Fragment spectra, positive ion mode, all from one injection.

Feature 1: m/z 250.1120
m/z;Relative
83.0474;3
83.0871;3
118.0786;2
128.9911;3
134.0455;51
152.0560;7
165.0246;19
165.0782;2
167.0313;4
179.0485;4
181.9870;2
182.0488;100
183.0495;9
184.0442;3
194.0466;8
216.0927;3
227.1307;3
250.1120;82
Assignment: [M+H]+ of C11H15N5S; best candidate, uncertain: N-(3-methylbut-2-enyl)-2-methylsulfanyl-7H-purin-6-amine, CSc1nc(NCC=C(C)C)c2[nH]cnc2n1. A better scan would help confirm this. (p = 0.53). Elutes at 3.0 min.
Fragment ions: 250.1120 C11H16N5S+ (precursor); 182.0488 C6H8N5S+; 134.0455 C5H4N5+
Candidates for C11H15N5S [M+H]+, with the chance of each: N-(3-methylbut-2-enyl)-2-methylsulfanyl-7H-purin-6-amine, CSc1nc(NCC=C(C)C)c2[nH]cnc2n1, p=0.53; something else, p=0.47

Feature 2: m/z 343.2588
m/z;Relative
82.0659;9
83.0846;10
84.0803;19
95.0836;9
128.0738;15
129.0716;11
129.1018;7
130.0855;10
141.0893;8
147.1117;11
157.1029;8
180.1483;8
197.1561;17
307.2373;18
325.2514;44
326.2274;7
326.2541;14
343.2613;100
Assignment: Tentative composition C18H35N2O4+. Elutes at 3.1 min.

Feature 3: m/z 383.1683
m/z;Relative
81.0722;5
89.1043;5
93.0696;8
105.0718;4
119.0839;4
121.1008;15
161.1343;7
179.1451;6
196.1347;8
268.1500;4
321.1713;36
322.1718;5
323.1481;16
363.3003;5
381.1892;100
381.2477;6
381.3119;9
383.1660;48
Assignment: Tentative composition C17H28NaO8+. A better scan would help confirm this. Elutes at 3.1 min.

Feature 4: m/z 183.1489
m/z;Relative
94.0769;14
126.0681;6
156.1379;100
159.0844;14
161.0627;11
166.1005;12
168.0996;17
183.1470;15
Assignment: Tentative composition C10H19N2O+. (p = 0.56). Elutes at 3.1 min.
Fragment ions: 156.1379 C9H18NO+

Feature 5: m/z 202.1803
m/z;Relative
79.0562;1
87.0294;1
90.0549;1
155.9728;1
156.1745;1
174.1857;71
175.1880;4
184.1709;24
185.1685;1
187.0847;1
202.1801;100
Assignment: C11H24NO2+; most likely C11H23NO2 as [M+H]+. No structure assigned. A better scan would help confirm this. (p = 0.88). Elutes at 3.1 min.
Fragment ions: 202.1801 C11H24NO2+ (precursor); 174.1857 C10H24NO+

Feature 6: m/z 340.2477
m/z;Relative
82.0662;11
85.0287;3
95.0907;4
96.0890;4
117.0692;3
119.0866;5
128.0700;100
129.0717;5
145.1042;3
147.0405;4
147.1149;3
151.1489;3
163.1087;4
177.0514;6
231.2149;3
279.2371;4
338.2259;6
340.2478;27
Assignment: C19H34NO4+; most likely C19H33NO4 as [M+H]+. No structure assigned. (p = 0.77). Elutes at 3.1 min.
Fragment ions: 340.2478 C19H34NO4+ (precursor); 128.0700 C6H10NO2+; 82.0662 C5H8N+

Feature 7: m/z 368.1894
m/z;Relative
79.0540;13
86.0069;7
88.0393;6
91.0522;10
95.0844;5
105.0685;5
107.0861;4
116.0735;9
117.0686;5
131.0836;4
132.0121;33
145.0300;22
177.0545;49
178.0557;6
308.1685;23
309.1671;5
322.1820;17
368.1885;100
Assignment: C19H30NO4S+; most likely C19H29NO4S as [M+H]+. No structure assigned. A better scan would help confirm this. (p = 0.82). Elutes at 3.1 min.
Fragment ions: 368.1885 C19H30NO4S+ (precursor); 308.1685 C17H26NO2S+; 177.0545 C10H9O3+; 132.0121 C4H6NO2S+; 107.0861 C8H11+; 88.0393 C3H6NO2+; 86.0069 C3H4NS+; 79.0540 C6H7+

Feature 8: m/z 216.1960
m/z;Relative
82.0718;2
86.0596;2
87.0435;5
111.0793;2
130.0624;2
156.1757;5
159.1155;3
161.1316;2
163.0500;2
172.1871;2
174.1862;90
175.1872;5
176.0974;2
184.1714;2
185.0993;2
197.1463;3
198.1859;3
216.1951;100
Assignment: Tentative composition C12H26NO2+. A better scan would help confirm this. (p = 0.77). Elutes at 3.1 min.
Fragment ions: 216.1951 C12H26NO2+ (precursor); 174.1862 C10H24NO+; 156.1757 C10H22N+; 87.0435 C4H7O2+

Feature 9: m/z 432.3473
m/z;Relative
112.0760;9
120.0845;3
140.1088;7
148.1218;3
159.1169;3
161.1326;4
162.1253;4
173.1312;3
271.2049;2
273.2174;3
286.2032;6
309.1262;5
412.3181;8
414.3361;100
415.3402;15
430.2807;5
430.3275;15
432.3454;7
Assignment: Candidate ion formulas, none certain: C27H46NO3+ 0.89. Top candidate: [M+H]+ of C27H45NO3. If C27H46NO3+: fragment formulas: 414.3361 C27H44NO2+, 112.0760 C6H10NO+. Precursor loses H2O to 414.3361. Elutes at 3.1 min.

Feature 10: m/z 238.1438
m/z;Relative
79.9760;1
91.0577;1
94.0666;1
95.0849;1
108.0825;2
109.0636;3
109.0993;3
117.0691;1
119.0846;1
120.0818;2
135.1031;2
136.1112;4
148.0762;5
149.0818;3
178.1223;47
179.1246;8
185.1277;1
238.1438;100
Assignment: C13H20NO3+; most likely C13H19NO3 as [M+H]+. No structure assigned. A better scan would help confirm this. (p = 0.82). Elutes at 3.2 min.
Fragment ions: 238.1438 C13H20NO3+ (precursor); 178.1223 C11H16NO+; 148.0762 C9H10NO+; 136.1112 C9H14N+; 120.0818 C8H10N+

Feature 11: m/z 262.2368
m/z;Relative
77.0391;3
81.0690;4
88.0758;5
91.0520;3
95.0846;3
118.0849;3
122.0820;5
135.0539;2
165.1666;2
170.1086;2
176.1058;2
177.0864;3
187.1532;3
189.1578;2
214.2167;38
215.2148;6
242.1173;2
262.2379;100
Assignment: Tentative composition C14H32NO3+. (p = 0.53). Elutes at 3.2 min.
Fragment ions: 262.2379 C14H32NO3+ (precursor); 214.2167 C13H28NO+; 122.0820 C4H12NO3+; 95.0846 C7H11+; 88.0758 C4H10NO+; 81.0690 C6H9+; 77.0391 C6H5+

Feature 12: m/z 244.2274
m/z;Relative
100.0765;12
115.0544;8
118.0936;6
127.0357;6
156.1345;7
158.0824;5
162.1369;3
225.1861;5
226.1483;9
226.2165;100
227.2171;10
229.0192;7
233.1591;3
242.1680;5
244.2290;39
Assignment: Tentative composition C14H30NO2+. This ion alone may not settle the call. (p = 0.71). Elutes at 3.2 min.
Fragment ions: 244.2290 C14H30NO2+ (precursor); 226.2165 C14H28NO+; 100.0765 C5H10NO+

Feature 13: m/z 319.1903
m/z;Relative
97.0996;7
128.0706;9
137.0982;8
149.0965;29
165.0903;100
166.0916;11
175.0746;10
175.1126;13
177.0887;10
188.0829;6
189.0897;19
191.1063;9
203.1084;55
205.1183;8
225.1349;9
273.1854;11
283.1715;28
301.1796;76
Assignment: Ion formula C19H27O4+; adduct and structure open. A better scan would help confirm this. (p = 0.95). Elutes at 3.2 min.
Fragment ions: 301.1796 C19H25O3+; 273.1854 C18H25O2+; 191.1063 C12H15O2+; 175.1126 C12H15O+; 175.0746 C11H11O2+; 165.0903 C10H13O2+; 149.0965 C10H13O+

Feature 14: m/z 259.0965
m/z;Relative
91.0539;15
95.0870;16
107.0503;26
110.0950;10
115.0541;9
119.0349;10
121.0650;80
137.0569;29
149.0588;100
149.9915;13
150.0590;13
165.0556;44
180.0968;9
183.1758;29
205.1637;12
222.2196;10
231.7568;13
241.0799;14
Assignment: Ion formula C15H15O4+; adduct and structure open. Elutes at 3.2 min.

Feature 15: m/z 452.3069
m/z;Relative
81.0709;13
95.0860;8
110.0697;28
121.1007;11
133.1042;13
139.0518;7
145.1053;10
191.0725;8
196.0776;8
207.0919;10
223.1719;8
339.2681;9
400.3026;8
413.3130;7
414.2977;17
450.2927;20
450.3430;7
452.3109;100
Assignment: Small ions: 121.1007 C9H13+, 95.0860 C7H11+. Elutes at 3.2 min.

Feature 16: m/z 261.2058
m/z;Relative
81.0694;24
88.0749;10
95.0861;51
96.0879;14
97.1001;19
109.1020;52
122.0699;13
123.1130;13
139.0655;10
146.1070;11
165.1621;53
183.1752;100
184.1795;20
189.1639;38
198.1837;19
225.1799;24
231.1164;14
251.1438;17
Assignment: Tentative composition C14H29O4+. A better scan would help confirm this. (p = 0.81). Elutes at 3.2 min.
Fragment ions: 189.1639 C14H21+; 183.1752 C12H23O+; 109.1020 C8H13+; 95.0861 C7H11+; 81.0694 C6H9+
Candidates for C14H28O4 [M+H]+, with the chance of each: Ipurolic acid, CCCC(O)CCCCCCCC(O)CC(=O)O, p=0.05; 7,11-dihydroxytetradecanoic acid, CCCC(O)CCCC(O)CCCCCC(=O)O, p=0.04; 3,14-dihydroxymyristic acid, O=C(O)CC(O)CCCCCCCCCCCO, p=0.04; something else, p=0.87

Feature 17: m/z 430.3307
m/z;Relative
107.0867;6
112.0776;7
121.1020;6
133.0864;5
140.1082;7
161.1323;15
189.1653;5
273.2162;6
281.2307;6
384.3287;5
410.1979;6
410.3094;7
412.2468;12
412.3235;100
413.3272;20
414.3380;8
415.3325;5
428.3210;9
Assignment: Ion formula C27H44NO3+; adduct and structure open. Elutes at 3.3 min.

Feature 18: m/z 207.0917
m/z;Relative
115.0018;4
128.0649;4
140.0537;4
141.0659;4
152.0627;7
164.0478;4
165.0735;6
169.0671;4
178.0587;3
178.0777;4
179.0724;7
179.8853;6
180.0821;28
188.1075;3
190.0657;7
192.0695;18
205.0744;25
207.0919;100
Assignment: C14H11N2+; most likely C14H10N2 as [M+H]+. No structure assigned. Elutes at 3.3 min.

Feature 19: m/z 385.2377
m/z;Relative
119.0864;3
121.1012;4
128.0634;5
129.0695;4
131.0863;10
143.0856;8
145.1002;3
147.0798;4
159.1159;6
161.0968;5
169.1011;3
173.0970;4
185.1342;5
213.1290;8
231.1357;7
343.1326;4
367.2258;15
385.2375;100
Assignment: Ion formula C24H33O4+; adduct and structure open. Elutes at 3.3 min.

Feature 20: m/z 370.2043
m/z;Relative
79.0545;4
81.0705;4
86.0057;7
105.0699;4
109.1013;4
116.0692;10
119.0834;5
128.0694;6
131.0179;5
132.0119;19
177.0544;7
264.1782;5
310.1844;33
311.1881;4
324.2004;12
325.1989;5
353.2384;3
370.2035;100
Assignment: C19H32NO4S+; most likely C19H31NO4S as [M+H]+. No structure assigned. Class: Carboxylic acids and derivatives. (p = 0.82). Elutes at 3.3 min.
Fragment ions: 370.2035 C19H32NO4S+ (precursor); 324.2004 C18H30NO2S+; 310.1844 C17H28NO2S+; 264.1782 C16H26NS+; 177.0544 C10H9O3+; 132.0119 C4H6NO2S+; 109.1013 C8H13+; 105.0699 C8H9+; 86.0057 C3H4NS+; 81.0705 C6H9+; 79.0545 C6H7+

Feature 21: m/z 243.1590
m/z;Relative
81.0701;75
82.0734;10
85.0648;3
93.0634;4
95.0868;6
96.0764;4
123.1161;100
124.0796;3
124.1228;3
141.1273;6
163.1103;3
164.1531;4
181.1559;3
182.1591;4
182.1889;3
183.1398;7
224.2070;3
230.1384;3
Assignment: C13H23O4+; most likely C13H22O4 as [M+H]+. No structure assigned. A better scan would help confirm this. (p = 0.88). Elutes at 3.3 min.
Fragment ions: 141.1273 C9H17O+; 123.1161 C9H15+; 81.0701 C6H9+

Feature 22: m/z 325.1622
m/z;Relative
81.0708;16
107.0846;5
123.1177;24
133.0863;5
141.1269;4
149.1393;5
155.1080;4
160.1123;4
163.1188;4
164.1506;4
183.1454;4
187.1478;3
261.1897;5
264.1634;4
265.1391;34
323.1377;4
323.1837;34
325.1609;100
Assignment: Tentative composition C15H26NaO6+. Elutes at 3.4 min.

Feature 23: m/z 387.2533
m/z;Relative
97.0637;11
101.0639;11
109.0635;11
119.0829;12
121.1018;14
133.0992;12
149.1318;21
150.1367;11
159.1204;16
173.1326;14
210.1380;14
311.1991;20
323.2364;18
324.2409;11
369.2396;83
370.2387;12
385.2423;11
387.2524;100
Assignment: Tentative composition C24H35O4+. Elutes at 3.4 min.

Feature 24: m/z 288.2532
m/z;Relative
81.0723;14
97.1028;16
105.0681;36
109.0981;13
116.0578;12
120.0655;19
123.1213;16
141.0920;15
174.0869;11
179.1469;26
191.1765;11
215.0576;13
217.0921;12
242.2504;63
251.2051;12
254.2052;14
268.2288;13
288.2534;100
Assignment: Tentative composition C16H34NO3+. Elutes at 3.4 min.

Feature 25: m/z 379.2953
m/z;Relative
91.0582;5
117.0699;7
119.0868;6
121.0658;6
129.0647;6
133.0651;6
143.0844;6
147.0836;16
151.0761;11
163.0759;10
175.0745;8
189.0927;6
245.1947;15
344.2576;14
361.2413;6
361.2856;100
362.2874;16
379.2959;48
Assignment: Tentative composition C22H39N2O3+. (p = 0.80). Elutes at 3.4 min.
Fragment ions: 379.2959 C22H39N2O3+ (precursor); 361.2856 C22H37N2O2+; 344.2576 C22H34NO2+; 175.0745 C11H11O2+; 163.0759 C10H11O2+; 151.0761 C9H11O2+; 133.0651 C9H9O+; 121.0658 C8H9O+; 117.0699 C9H9+

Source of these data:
Sample origin: Homo sapiens
MS platform: maXis
Preparation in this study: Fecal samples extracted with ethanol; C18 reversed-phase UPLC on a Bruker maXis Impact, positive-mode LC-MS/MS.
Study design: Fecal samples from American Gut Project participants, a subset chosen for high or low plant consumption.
Sample: material: feces; method: C18 RP-UPLC, Bruker maXis Impact, positive mode; extract: ethanol
Dataset: AGP high/low plant consumption subset
Tags: fecal, human
Repository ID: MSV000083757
